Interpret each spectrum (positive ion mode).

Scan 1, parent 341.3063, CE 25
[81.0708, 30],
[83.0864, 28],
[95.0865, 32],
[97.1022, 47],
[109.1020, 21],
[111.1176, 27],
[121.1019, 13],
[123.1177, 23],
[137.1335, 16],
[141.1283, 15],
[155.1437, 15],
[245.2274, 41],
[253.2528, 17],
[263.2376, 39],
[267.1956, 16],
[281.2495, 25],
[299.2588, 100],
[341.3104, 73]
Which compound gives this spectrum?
Small ions: 97.1022 C7H13+, 95.0865 C7H11+, 81.0708 C6H9+. It comes off at 16.6 min.

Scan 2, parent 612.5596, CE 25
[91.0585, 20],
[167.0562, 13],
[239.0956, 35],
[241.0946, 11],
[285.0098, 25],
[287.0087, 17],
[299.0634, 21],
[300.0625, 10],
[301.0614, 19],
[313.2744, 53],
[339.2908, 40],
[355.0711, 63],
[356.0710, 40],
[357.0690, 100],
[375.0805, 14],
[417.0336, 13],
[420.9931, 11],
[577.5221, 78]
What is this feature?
Composition C37H74NO5+; not identified further. Much of the strong signal is not assigned to this ion. It comes off at 16.7 min.

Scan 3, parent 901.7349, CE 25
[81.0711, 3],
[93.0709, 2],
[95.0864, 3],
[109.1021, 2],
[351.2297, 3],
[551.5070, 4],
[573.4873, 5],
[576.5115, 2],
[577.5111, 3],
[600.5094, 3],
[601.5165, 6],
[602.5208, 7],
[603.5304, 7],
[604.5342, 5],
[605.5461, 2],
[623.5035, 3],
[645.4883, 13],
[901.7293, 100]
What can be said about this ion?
Small ions: 109.1021 C8H13+, 95.0864 C7H11+, 81.0711 C6H9+. The spectrum may be mixed. It comes off at 16.6 min.

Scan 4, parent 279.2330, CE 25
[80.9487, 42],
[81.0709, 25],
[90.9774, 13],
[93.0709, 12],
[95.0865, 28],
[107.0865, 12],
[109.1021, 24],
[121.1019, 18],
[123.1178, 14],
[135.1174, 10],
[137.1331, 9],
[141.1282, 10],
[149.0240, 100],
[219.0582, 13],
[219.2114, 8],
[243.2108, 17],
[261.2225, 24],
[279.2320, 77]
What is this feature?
Composition C18H31O2+; not identified further. Possibly formed in the source. The spectrum may be mixed. It comes off at 16.6 min.

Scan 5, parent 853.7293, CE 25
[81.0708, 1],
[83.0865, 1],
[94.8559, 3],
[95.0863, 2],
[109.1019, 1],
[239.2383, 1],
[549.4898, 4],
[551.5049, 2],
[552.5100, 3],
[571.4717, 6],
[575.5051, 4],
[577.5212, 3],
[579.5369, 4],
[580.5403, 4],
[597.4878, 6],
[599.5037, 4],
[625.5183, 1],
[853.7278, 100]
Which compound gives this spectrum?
Composition C53H98NaO6+; not identified further. It comes off at 16.7 min.

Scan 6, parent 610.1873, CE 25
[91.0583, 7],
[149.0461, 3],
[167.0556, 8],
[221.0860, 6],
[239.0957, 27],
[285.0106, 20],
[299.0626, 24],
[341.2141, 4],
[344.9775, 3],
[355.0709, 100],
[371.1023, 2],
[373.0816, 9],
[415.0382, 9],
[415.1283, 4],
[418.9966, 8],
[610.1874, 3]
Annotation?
Reads as siloxane background ion. (p = 0.95). It comes off at 16.7 min.

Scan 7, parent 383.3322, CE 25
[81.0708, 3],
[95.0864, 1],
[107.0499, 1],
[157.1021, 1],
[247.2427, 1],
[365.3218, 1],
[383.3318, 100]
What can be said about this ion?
Losses from the precursor: H2O to 365.3218. Tentatively 3,5-cholestadien-7-one, CC(C)CCCC(C)C1CCC2C3C(=O)C=C4C=CCCC4(C)C3CCC12C (C27H42O, [M+H]+). Likely class: Steroids and steroid derivatives. (p = 0.51). It comes off at 16.7 min.
Structure candidates, most likely first: 3,5-cholestadien-7-one, CC(C)CCCC(C)C1CCC2C3C(=O)C=C4C=CCCC4(C)C3CCC12C as [M+H]+, p=0.51 | CC(C)CCCC(C)C1CCC2C3=CC=C4CC(=O)CCC4(C)C3CCC21C as [M+H]+, p=0.13 | 7-Oxocholesterol, CC(C)CCCC(C)C1CCC2C3C(=O)C=C4CC(O)CCC4(C)C3CCC12C as [M+H-H2O]+, p=0.04 | CC(C)CCCC(C)C1CCC2C3C(C=O)=C4C=CCCC4(C)C3CCC12C as [M+H]+, p=0.04 | none of these, p=0.28

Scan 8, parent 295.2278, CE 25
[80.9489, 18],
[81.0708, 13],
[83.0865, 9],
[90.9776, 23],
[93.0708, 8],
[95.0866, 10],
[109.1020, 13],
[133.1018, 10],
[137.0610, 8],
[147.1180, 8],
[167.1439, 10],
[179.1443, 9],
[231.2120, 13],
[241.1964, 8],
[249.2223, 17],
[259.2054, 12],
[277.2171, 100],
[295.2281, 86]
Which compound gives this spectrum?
Losses from the precursor: H2O to 277.2171, CH2O2 to 249.2223, CH2O2 + H2O to 231.2120. Ion C18H31O3+, likely [M+H]+ of C18H30O3; structure open. It comes off at 16.6 min.

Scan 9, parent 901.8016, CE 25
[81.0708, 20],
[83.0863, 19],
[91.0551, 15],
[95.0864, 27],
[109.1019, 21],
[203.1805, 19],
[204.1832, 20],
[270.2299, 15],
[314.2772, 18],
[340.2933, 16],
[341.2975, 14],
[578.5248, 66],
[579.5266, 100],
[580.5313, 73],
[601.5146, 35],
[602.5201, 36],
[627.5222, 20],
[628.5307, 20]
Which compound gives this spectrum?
Composition C56H105N2O6+; not identified further. Another ion of the same compound would help confirm this. It comes off at 16.7 min.

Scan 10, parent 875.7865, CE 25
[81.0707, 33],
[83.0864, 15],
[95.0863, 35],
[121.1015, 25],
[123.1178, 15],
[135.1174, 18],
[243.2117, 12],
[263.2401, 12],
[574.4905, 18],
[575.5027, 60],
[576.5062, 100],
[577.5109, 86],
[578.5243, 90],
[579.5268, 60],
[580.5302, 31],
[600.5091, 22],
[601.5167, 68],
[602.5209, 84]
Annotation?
Best ion formula, uncertain: C54H103N2O6+. (p = 0.55). It comes off at 16.6 min.
Structure candidates for C54H99NO6 [M+NH4]+, most likely first: CCCCCC=CCC=CCCCCCCCC(=O)OC(COC(=O)CCCCCCCC=CCCCCCCCN)COC(=O)CCCCCCCCCCCCCCC (in silico), p=0.07 | CCCCCC=CCC=CCCCCCCCC(=O)OCC(COC(=O)CCCCCCCC=CCCCCCCCN)OC(=O)CCCCCCCCCCCCCCC (in silico), p=0.04 | none of these, p=0.89

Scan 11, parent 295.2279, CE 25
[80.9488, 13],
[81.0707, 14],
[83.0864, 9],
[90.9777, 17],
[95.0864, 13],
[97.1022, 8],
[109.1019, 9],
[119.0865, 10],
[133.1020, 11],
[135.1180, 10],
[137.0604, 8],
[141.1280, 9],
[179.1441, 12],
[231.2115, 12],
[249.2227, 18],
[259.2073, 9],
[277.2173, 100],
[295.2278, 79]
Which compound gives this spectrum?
Losses from the precursor: H2O to 277.2173, CH2O2 to 249.2227, CH2O2 + H2O to 231.2115. Composition C18H31O3+; not identified further. It comes off at 16.7 min.

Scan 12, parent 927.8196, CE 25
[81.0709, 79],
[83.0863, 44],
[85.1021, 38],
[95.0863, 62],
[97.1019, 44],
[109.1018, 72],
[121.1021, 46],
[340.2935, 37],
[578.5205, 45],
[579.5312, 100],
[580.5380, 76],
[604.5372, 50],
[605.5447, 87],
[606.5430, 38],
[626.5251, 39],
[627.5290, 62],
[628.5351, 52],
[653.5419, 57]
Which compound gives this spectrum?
Small ions: 109.1018 C8H13+, 95.0863 C7H11+, 81.0709 C6H9+. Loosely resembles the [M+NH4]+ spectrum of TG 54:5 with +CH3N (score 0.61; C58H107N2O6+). It comes off at 16.7 min.

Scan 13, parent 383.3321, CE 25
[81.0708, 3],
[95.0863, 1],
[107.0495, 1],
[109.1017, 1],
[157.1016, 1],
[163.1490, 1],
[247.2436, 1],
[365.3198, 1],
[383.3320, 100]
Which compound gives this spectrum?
Tentatively 3,5-cholestadien-7-one, CC(C)CCCC(C)C1CCC2C3C(=O)C=C4C=CCCC4(C)C3CCC12C (C27H42O, [M+H]+). (p = 0.51). It comes off at 16.5 min.
Structure candidates, most likely first: 3,5-cholestadien-7-one, CC(C)CCCC(C)C1CCC2C3C(=O)C=C4C=CCCC4(C)C3CCC12C as [M+H]+, p=0.51 | CC(C)CCCC(C)C1CCC2C3=CC=C4CC(=O)CCC4(C)C3CCC21C as [M+H]+, p=0.13 | 7-Oxocholesterol, CC(C)CCCC(C)C1CCC2C3C(=O)C=C4CC(O)CCC4(C)C3CCC12C as [M+H-H2O]+, p=0.04 | CC(C)CCCC(C)C1CCC2C3C(C=O)=C4C=CCCC4(C)C3CCC12C as [M+H]+, p=0.04 | none of these, p=0.28

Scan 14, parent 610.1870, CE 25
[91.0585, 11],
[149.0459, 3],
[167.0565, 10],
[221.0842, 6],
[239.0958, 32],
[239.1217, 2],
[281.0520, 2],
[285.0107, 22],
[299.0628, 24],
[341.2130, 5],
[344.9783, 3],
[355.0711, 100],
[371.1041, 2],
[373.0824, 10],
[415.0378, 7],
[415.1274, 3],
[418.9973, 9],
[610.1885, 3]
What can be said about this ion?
Reads as siloxane background ion. (p = 0.95). It comes off at 16.6 min.

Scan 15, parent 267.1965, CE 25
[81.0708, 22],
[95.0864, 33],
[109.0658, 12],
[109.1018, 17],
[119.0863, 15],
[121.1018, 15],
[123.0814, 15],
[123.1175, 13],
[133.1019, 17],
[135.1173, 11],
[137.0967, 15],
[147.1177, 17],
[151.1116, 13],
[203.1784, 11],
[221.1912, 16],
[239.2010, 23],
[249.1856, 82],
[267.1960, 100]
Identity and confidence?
Losses from the precursor: CH2O2 to 221.1912. Small ions: 147.1177 C11H15+, 95.0864 C7H11+, 81.0708 C6H9+. It comes off at 16.7 min.

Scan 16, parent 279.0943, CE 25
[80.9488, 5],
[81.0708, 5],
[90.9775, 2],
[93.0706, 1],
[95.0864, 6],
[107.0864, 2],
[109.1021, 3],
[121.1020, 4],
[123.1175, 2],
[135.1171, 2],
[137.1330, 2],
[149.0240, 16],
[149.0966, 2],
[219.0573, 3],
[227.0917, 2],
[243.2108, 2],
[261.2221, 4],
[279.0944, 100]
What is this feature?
Best ion formula, uncertain: C18H16OP+. This scan alone may not settle the call. The spectrum may be mixed. It comes off at 16.5 min.

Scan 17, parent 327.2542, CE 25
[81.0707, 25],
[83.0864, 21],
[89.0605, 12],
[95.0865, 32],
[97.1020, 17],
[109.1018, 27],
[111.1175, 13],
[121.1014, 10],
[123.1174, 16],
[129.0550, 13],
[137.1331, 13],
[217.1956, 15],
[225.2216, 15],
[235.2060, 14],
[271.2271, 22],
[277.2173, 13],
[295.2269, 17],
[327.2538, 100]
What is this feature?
Small ions: 109.1018 C8H13+, 95.0865 C7H11+, 81.0707 C6H9+. Tentative formulas, best first: C19H35O4+ 0.90. If right, neutral C19H34O4, [M+H]+. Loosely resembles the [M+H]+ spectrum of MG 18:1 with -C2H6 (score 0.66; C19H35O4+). It comes off at 16.6 min.

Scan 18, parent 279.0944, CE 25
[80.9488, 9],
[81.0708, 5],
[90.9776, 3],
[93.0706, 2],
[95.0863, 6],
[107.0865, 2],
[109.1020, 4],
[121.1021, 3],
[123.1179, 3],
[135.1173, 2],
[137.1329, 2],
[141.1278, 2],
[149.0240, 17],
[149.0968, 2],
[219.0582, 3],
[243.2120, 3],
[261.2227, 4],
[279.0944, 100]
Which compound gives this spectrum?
Best ion formula, uncertain: C18H16OP+. This scan alone may not settle the call. The spectrum may be mixed. It comes off at 16.6 min.

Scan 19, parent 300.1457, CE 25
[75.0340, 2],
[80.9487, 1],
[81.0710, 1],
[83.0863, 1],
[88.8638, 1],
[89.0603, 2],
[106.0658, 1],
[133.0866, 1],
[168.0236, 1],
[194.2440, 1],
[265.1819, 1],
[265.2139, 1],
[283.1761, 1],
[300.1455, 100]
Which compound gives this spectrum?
Best ion formula, uncertain: C14H22NO6+. The call may need more than this one scan. It comes off at 16.7 min.

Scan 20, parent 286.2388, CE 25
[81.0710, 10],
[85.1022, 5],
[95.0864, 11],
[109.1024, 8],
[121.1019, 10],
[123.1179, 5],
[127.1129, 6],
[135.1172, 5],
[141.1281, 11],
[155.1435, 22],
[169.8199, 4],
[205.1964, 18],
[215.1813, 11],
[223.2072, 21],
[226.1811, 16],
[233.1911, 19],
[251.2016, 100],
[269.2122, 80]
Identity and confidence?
Losses from the precursor: NH3 to 269.2122, H2O + NH3 to 251.2016. Ion C16H32NO3+, likely [M+NH4]+ of C16H28O3; structure open. It comes off at 16.5 min.

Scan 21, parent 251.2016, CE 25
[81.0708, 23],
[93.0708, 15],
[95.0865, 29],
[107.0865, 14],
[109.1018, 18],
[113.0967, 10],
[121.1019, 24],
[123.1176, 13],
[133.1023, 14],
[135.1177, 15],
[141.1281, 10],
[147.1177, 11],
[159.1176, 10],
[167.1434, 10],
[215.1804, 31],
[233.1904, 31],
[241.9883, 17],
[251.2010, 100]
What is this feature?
Losses from the precursor: 2 H2O to 215.1804. Small ions: 121.1019 C9H13+, 95.0865 C7H11+, 81.0708 C6H9+. It comes off at 16.5 min.

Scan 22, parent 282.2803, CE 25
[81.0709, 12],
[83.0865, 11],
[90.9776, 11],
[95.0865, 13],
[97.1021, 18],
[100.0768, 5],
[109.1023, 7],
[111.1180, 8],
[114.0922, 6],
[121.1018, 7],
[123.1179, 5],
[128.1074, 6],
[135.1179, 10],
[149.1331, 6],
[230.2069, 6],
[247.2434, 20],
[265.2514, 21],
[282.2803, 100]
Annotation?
Losses from the precursor: H2O + NH3 to 247.2434. Composition C18H36NO+; not identified further. (p = 0.96). It comes off at 16.7 min.

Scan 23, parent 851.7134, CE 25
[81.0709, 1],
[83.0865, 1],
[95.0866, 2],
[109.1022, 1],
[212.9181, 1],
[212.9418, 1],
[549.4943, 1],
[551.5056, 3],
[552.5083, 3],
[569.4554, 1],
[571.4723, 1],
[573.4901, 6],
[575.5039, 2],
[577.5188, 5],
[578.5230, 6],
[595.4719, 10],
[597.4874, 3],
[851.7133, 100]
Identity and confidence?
Composition C53H96NaO6+; not identified further. It comes off at 16.5 min.

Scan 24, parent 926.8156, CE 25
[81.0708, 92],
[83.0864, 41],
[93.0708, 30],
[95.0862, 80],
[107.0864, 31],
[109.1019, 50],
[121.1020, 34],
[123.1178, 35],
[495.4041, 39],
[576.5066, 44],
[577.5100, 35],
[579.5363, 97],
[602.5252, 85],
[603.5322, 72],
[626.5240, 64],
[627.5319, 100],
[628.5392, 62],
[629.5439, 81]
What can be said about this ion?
Best ion formula, uncertain: C59H106NO6+. The selected precursor is its M+2 isotope peak. It comes off at 16.6 min.

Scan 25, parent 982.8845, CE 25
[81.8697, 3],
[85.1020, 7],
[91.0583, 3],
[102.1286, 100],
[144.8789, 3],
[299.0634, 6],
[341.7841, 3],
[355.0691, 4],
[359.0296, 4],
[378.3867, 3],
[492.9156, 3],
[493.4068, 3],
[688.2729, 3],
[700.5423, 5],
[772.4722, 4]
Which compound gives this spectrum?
Best ion formula, uncertain: C63H116NO6+. This scan alone may not settle the call. (p = 0.88). It comes off at 16.7 min.

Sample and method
Species: Mus musculus
Mass spectrometer: Thermo Q Exactive Plus Orbitrap
Sample metadata: genotype: wild type; time: 16 weeks; method: positive mode, reversed phase C18; material: liver; treatment: normal diet; chromatography: Reversed phase; ACQUITY UPLC CSH C18 (100 x 2.1mm,1.7um)
Dataset: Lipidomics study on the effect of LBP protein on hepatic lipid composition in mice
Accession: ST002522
